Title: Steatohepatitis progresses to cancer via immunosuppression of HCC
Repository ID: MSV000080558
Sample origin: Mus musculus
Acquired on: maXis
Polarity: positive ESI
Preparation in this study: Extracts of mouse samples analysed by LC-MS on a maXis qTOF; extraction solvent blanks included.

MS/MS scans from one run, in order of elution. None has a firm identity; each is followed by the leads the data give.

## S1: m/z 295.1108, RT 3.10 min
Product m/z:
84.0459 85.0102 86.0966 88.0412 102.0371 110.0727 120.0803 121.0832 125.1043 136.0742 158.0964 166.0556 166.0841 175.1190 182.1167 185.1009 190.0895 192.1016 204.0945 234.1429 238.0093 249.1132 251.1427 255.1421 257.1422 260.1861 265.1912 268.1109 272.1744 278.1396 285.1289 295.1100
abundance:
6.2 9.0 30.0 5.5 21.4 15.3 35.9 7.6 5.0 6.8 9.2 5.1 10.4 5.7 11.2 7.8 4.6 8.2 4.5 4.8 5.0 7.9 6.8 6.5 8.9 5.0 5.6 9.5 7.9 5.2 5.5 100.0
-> Likely formula C14H18N2O3S ([M+H]+, ion C14H19N2O3S+). A better scan would help confirm this.
Peaks: 84.0459 = C4H6NO+; 85.0102 = C4H5S+; 86.0966 = C5H12N+; 102.0371 = C4H8NS+; 120.0803 = C8H10N+; 136.0742 = C8H10NO+; 158.0964 = C11H12N+; 182.1167 = C10H16NO2+; 185.1009 = C10H17OS+; 190.0895 = C8H16NO2S+; 192.1016 = C11H14NO2+; 295.1100 = C14H19N2O3S+ (precursor)

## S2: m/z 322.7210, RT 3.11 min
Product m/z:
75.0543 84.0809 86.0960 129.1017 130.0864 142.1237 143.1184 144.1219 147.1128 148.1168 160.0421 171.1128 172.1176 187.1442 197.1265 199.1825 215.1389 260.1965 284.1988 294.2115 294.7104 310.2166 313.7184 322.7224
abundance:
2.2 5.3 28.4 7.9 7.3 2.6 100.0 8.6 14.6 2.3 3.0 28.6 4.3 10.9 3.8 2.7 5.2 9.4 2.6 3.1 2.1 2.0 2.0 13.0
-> By mass alone: 86.0960 C5H12N+, 84.0809 C5H10N+. Possible markers: 86.0960 (leucine or isoleucine immonium).

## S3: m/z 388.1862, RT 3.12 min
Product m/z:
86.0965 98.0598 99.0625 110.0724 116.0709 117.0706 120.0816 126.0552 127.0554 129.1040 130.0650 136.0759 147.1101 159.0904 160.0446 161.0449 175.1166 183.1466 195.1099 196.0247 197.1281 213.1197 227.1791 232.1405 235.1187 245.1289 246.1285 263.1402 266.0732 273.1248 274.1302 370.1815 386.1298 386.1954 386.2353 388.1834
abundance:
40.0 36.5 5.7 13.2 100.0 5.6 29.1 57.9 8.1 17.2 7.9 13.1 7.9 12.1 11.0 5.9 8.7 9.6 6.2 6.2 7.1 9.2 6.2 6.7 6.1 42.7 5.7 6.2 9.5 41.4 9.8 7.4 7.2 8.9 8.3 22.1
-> Tentative composition C20H26N3O5+.
Peaks: 86.0965 = C5H12N+; 98.0598 = C5H8NO+; 116.0709 = C5H10NO2+; 117.0706 = C9H9+; 120.0816 = C8H10N+; 126.0552 = C6H8NO2+; 127.0554 = C10H7+; 130.0650 = C9H8N+; 136.0759 = C8H10NO+; 159.0904 = C10H11N2+; 161.0449 = C6H9O5+; 196.0247 = C8H6NO5+; 197.1281 = C10H17N2O2+; 227.1791 = C17H23+; 245.1289 = C14H17N2O2+; 246.1285 = C18H16N+; 273.1248 = C15H17N2O3+; 388.1834 = C20H26N3O5+ (precursor)
Possible structures for C20H25N3O5 [M+H]+ (probability): O=C1CCN(C(=O)NC(Cc2ccccc2)C(=O)N2CCCC2C(=O)O)CC1: 10%; CC1NC(=O)C(C)OC(=O)C2CCCN2C(=O)C(Cc2ccccc2)NC1=O (in silico): 5%; other: 85%

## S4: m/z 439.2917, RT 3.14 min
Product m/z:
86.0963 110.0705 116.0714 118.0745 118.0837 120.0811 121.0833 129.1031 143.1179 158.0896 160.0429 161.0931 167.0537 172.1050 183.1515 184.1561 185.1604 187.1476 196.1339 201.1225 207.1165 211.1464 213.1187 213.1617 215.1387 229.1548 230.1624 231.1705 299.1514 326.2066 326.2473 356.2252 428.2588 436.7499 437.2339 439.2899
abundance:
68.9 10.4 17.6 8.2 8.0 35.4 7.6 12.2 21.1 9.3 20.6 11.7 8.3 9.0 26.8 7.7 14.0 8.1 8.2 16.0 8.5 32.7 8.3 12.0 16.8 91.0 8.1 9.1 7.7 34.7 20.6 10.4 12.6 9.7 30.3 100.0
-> Likely formula C22H38N4O5 ([M+H]+, ion C22H39N4O5+). Class: Polypeptides. A better scan would help confirm this.
Peaks: 86.0963 = C5H12N+; 110.0705 = C5H8N3+; 116.0714 = C5H10NO2+; 120.0811 = C8H10N+; 129.1031 = C6H13N2O+; 143.1179 = C7H15N2O+; 161.0931 = C6H13N2O3+; 187.1476 = C14H19+; 196.1339 = C11H18NO2+; 201.1225 = C9H17N2O3+; 207.1165 = C16H15+; 211.1464 = C16H19+; 213.1187 = C5H17N4O5+; 215.1387 = C10H19N2O3+; 229.1548 = C11H21N2O3+; 231.1705 = C11H23N2O3+; 326.2066 = C16H28N3O4+; 439.2899 = C22H39N4O5+ (precursor)
Possible structures for C22H38N4O5 [M+H]+ (probability): CCC(C)C(N)C(=O)N1CCCC1C(=O)NC(CC(C)C)C(=O)N1CCCC1C(=O)O (in silico): 6%; CC(C)CC(N)C(=O)N1CCCC1C(=O)NC(CC(C)C)C(=O)N1CCCC1C(=O)O (in silico): 6%; CCC(C)C(NC(=O)C1CCCN1C(=O)C(N)CC(C)C)C(=O)N1CCCC1C(=O)O (in silico): 4%; other: 84%

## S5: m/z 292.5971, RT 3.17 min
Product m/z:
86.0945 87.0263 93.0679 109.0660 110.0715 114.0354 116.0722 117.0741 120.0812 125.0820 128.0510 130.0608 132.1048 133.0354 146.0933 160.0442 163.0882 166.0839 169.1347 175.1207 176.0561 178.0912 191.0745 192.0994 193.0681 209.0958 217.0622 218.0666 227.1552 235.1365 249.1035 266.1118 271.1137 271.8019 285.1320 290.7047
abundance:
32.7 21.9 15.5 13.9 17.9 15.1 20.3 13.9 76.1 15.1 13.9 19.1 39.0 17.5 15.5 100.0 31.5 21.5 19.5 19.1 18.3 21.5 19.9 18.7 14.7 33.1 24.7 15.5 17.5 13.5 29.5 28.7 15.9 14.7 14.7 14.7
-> No annotation.

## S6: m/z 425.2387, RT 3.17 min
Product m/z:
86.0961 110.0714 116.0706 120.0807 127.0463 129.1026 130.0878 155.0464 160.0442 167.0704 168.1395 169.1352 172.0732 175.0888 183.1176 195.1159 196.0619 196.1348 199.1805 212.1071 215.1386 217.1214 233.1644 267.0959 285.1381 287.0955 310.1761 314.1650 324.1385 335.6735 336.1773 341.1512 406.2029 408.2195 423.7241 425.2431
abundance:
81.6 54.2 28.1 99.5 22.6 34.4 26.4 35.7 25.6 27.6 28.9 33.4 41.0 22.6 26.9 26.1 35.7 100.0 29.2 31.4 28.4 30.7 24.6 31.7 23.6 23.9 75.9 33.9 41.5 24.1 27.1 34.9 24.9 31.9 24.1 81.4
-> Tentative composition C20H33N4O6+. A better scan would help confirm this.
Peaks: 86.0961 = C5H12N+; 110.0714 = C5H8N3+; 116.0706 = C5H10NO2+; 120.0807 = C8H10N+; 129.1026 = C6H13N2O+; 155.0464 = C6H7N2O3+; 167.0704 = C9H11O3+; 168.1395 = C10H18NO+; 183.1176 = C14H15+; 195.1159 = C15H15+; 196.0619 = C9H10NO4+; 196.1348 = C11H18NO2+; 199.1805 = C11H23N2O+; 212.1071 = C14H14NO+; 215.1386 = C10H19N2O3+; 217.1214 = C14H17O2+; 233.1644 = C14H21N2O+; 267.0959 = C12H15N2O5+; 287.0955 = C10H15N4O6+; 310.1761 = C15H24N3O4+; 336.1773 = C18H26NO5+ loss of C2H7N3O; 425.2431 = C20H33N4O6+ (precursor)

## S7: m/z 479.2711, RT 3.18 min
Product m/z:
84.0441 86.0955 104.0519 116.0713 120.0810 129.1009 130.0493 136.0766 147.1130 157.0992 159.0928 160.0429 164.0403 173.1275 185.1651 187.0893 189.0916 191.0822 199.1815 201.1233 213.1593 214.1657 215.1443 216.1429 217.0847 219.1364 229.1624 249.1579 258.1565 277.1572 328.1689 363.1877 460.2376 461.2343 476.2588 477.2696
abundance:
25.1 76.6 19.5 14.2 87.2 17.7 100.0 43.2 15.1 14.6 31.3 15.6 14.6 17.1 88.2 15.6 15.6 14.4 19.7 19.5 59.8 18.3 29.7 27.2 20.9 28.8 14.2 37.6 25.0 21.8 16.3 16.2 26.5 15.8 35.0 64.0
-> By mass alone: 120.0810 C8H10N+, 116.0713 C5H10NO2+, 86.0955 C5H12N+. Possible markers: 120.0810 (phenylalanine immonium), 86.0955 (leucine or isoleucine immonium).

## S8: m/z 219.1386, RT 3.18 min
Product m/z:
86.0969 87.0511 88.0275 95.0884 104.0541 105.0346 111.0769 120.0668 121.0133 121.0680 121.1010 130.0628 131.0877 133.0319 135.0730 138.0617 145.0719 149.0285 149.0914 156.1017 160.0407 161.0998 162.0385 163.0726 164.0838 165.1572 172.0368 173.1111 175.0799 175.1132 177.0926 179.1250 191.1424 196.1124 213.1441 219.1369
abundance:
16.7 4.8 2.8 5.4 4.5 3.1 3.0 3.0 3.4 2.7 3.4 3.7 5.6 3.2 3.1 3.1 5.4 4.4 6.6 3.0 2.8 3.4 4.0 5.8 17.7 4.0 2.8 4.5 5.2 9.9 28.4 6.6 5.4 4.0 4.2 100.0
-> Neutral losses: CO to 191.1424, C3H6 to 177.0926. By mass alone: 86.0969 C5H12N+. Possible markers: 86.0969 (leucine or isoleucine immonium).

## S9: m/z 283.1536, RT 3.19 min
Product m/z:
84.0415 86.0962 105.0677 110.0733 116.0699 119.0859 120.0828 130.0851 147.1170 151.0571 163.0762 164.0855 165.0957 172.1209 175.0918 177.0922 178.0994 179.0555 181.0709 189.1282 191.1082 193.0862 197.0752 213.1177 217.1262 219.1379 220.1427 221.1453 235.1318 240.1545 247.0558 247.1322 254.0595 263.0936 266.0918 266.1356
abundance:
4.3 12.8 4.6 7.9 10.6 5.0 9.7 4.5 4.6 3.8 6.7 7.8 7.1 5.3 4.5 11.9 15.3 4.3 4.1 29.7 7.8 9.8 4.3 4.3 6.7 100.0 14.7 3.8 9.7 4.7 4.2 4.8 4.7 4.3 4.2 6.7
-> Neutral losses: CH2O2 + H2O to 219.1379. By mass alone: 116.0699 C5H10NO2+, 86.0962 C5H12N+.

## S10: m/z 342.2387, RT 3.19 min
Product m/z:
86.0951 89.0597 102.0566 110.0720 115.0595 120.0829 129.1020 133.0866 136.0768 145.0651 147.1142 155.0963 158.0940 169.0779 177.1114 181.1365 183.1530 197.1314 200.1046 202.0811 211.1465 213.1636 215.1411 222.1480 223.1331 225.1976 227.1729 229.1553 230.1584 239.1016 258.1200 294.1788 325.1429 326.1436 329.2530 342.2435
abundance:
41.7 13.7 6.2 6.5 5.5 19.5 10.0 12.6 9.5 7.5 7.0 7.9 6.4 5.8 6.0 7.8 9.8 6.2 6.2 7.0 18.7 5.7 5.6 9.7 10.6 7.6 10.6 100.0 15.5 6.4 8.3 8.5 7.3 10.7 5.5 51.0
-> By mass alone: 89.0597 C4H9O2+, 86.0951 C5H12N+. Possible markers: 86.0951 (leucine or isoleucine immonium). Candidate ion formulas, none certain: C17H32N3O4+, score 0.20. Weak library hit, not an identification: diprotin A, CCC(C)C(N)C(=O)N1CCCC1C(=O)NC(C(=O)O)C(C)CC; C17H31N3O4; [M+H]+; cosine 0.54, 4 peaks.

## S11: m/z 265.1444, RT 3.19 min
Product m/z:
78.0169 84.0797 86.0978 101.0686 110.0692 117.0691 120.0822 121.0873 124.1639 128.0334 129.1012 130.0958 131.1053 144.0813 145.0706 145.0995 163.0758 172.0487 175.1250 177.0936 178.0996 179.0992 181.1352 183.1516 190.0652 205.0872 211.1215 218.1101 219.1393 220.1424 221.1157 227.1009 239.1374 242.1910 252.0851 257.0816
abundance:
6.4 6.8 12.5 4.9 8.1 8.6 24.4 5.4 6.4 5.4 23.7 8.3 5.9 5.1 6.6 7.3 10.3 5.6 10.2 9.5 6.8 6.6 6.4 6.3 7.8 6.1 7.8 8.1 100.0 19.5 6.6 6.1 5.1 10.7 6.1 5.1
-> Neutral losses: CH2O2 to 219.1393. By mass alone: 144.0813 C10H10N+, 130.0958 C5H12N3O+, 86.0978 C5H12N+, 84.0797 C5H10N+.

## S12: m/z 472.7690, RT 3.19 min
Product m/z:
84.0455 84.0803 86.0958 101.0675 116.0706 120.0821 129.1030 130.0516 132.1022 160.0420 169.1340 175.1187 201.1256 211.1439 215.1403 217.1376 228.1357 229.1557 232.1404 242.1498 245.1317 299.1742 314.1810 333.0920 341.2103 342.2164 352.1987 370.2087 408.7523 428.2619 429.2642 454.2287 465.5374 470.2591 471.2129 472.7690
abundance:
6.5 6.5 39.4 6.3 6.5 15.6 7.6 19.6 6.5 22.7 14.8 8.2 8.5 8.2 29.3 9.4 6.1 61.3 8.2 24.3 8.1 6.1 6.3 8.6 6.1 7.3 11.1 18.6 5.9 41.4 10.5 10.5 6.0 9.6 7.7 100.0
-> By mass alone: 116.0706 C5H10NO2+, 86.0958 C5H12N+, 84.0803 C5H10N+, 84.0455 C4H6NO+. Possible markers: 86.0958 (leucine or isoleucine immonium).

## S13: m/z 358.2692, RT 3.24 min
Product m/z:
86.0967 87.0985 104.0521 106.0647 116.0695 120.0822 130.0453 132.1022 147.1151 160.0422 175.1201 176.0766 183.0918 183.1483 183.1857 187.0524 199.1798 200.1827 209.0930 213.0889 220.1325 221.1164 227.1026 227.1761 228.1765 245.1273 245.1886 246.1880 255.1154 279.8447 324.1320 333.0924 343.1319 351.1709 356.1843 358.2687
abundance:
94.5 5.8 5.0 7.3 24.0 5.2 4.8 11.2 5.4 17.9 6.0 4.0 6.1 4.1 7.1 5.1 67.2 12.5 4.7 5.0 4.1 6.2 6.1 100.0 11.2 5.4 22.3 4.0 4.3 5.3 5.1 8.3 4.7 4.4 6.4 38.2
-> Likely formula C18H35N3O4 ([M+H]+, ion C18H36N3O4+).
Peaks: 86.0967 = C5H12N+; 106.0647 = C7H8N+; 116.0695 = C5H10NO2+; 120.0822 = C8H10N+; 132.1022 = C6H14NO2+; 147.1151 = C11H15+; 183.0918 = C12H11N2+; 183.1483 = C10H19N2O+; 183.1857 = C11H23N2+; 199.1798 = C11H23N2O+; 227.1761 = C12H23N2O2+; 245.1886 = C17H25O+; 358.2687 = C18H36N3O4+ (precursor)
Possible structures for C18H35N3O4 [M+H]+ (probability): Leu-leu-leu, CC(C)CC(N)C(=O)NC(CC(C)C)C(=O)NC(CC(C)C)C(=O)O: 14%; Ile-Ile-Ile, CCC(C)C(N)C(=O)NC(C(=O)NC(C(=O)O)C(C)CC)C(C)CC: 4%; Ile-Leu-Leu, CCC(C)C(N)C(=O)NC(CC(C)C)C(=O)NC(CC(C)C)C(=O)O: 3%; Leu-Ile-Leu, CCC(C)C(NC(=O)C(N)CC(C)C)C(=O)NC(CC(C)C)C(=O)O: 3%; other: 76%

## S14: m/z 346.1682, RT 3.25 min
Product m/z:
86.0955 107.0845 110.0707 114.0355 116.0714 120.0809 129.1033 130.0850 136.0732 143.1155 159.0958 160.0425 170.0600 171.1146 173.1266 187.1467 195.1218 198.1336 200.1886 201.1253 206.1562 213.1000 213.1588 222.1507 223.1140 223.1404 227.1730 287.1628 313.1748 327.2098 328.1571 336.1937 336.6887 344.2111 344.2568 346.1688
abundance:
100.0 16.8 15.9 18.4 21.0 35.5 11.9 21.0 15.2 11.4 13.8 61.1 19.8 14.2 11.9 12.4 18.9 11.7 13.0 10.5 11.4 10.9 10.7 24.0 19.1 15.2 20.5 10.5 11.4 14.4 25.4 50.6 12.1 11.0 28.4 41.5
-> Neutral losses: H2O to 328.1571. By mass alone: 129.1033 C6H13N2O+, 120.0809 C8H10N+, 116.0714 C5H10NO2+, 86.0955 C5H12N+. Possible markers: 120.0809 (phenylalanine immonium), 86.0955 (leucine or isoleucine immonium).

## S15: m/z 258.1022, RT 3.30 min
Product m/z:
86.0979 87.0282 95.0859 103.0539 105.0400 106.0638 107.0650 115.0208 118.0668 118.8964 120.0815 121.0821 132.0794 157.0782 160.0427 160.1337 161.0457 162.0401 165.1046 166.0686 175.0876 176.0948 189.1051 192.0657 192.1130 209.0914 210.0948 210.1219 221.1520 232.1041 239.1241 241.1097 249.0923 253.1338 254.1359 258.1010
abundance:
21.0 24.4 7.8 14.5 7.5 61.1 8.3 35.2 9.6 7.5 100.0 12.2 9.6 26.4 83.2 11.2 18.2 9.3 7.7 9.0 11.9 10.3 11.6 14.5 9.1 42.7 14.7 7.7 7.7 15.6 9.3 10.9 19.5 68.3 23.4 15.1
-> By mass alone: 95.0859 C7H11+, 86.0979 C5H12N+. Possible markers: 86.0979 (leucine or isoleucine immonium).
